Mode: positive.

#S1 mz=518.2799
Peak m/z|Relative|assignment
59.050|244|C3H7O+
62.085|50|
83.050|62|C5H7O+
87.045|94|C4H7O2+
89.060|132|C4H9O2+
103.039|581|C4H7O3+
114.860|63|
117.055|1000|C5H9O3+
133.086|92|C6H13O3+
147.065|75|C6H11O4+
151.039|62|C8H7O3+
161.081|198|C7H13O4+
193.086|63|C11H13O3+
207.911|50|
210.007|58|
217.086|61|C13H13O3+
218.008|752|
225.087|49|
267.990|57|
433.147|83|
437.108|75|
437.142|87|
437.181|61|
465.075|58|
465.138|94|
483.186|59|
500.161|72|
500.199|117|
518.277|434|precursor
Call: [M+NH4]+ of C21H40O13; best candidate, uncertain: COC(=O)COCCOCCOCCOCCOCCOCCOCCOCCOCC(=O)O. A better scan would help confirm this. Eluted at 271 s.
Candidates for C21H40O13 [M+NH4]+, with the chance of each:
  COC(=O)COCCOCCOCCOCCOCCOCCOCCOCCOCC(=O)O, p=61%
  other, p=39%

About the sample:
Source given for the study: environmental samples
Study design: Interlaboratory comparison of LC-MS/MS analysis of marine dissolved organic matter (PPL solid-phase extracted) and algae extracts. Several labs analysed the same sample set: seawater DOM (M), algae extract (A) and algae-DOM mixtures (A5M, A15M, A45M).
Extract: PPL solid-phase extraction
Method: laboratory 8
Material: algae extract 15% in marine DOM
Title: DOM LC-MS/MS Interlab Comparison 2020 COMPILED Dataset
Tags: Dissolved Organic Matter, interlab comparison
